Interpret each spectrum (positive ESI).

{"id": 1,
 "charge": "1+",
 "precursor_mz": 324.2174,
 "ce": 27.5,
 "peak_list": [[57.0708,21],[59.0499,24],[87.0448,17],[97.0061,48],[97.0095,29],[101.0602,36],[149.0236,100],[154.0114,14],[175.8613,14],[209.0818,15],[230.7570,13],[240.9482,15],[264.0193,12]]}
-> C18H30NO4+; most likely C18H26O4 as [M+NH4]+. No structure assigned. Likely class: Benzene and substituted derivatives. Estimated probability 0.71. RT = 34.9 min.
Ranked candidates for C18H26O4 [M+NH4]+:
2-O-heptyl 1-O-propyl benzene-1,2-dicarboxylate, CCCCCCCOC(=O)c1ccccc1C(=O)OCCC: 0.16
CCCOC(=O)c1ccccc1C(=O)OC(C(C)C)C(C)C: 0.06
4-O-heptyl 1-O-propyl benzene-1,4-dicarboxylate, CCCCCCCOC(=O)c1ccc(C(=O)OCCC)cc1: 0.05
3-O-heptyl 1-O-propyl benzene-1,3-dicarboxylate, CCCCCCCOC(=O)c1cccc(C(=O)OCCC)c1: 0.03
other: 0.70
Peak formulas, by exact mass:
m/z 57.0708 C4H9+
m/z 59.0499 C3H7O+
m/z 87.0448 C4H7O2+
m/z 101.0602 C5H9O2+
m/z 149.0236 C8H5O3+
m/z 209.0818 C11H13O4+

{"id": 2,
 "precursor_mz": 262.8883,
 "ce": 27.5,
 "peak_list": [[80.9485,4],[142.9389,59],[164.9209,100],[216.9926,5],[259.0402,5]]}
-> Likely inorganic or metal-containing ion. Estimated probability 0.80. RT = 34.9 min

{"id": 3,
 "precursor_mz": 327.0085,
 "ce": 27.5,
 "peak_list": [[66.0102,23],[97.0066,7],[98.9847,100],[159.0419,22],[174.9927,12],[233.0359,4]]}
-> Ion formula probably C9H19Cl3O4P+. RT = 34.9 min

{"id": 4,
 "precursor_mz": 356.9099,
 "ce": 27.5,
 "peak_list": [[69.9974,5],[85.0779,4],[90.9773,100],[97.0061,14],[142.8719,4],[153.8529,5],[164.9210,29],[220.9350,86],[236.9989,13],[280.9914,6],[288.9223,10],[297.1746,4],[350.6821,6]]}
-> Likely inorganic or metal-containing ion. Estimated probability 0.80. RT = 35.0 min

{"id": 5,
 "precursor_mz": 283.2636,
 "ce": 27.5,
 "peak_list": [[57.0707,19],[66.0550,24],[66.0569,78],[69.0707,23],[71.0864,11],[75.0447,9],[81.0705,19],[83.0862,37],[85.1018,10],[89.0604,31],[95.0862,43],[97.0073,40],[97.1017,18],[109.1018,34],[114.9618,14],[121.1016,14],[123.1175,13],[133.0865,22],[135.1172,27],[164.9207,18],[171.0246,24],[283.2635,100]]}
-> C18H35O2+; most likely C18H34O2 as [M+H]+. No structure assigned. Estimated probability 0.77. RT = 35.0 min.
Peak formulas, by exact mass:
m/z 57.0707 C4H9+
m/z 69.0707 C5H9+
m/z 71.0864 C5H11+
m/z 75.0447 C3H7O2+
m/z 81.0705 C6H9+
m/z 83.0862 C6H11+
m/z 85.1018 C6H13+
m/z 95.0862 C7H11+
m/z 97.1017 C7H13+
m/z 109.1018 C8H13+
m/z 121.1016 C9H13+
m/z 123.1175 C9H15+
m/z 135.1172 C10H15+
m/z 283.2635 C18H35O2+ (precursor)

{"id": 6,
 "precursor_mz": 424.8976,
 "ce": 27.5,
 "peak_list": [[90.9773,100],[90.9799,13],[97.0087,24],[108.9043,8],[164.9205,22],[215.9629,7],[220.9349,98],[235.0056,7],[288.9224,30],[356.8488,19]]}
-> Likely inorganic or metal-containing ion. This scan alone may not settle the call. Estimated probability 0.78. RT = 35.0 min

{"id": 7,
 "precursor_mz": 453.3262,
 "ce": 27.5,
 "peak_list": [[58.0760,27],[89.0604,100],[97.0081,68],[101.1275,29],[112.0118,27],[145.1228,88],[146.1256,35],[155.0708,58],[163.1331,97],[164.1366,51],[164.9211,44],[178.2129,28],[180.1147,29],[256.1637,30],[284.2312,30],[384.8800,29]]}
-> Composition C22H46NO8+; not identified further. The selected precursor is its M+1 isotope peak. RT = 35.0 min

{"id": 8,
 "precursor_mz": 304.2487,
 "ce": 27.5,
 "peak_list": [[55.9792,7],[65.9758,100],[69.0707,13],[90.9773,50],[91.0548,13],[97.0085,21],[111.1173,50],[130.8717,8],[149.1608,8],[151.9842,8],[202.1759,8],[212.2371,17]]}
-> Composition C16H34NO4+; not identified further. This scan alone may not settle the call. Some main peaks are unassigned, so the spectrum may be mixed. RT = 35.0 min

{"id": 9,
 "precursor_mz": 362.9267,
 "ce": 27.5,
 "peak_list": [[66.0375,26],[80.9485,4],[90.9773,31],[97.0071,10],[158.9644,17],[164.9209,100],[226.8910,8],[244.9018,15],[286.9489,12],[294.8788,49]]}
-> Likely inorganic or metal-containing ion. Estimated probability 0.80. The spectrum may be mixed. RT = 35.0 min

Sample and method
Organism or sample type: Homo sapiens
Mass spectrometer: Thermo Q Exactive Orbitrap
Sample: material: Adipocyte spheroids; method: hexane phase; reversed phase C18; positive mode; strain: TERT-hWA; extract: hexane phase; time: day 12; treatment: adipogenic differentiation cocktail
Title: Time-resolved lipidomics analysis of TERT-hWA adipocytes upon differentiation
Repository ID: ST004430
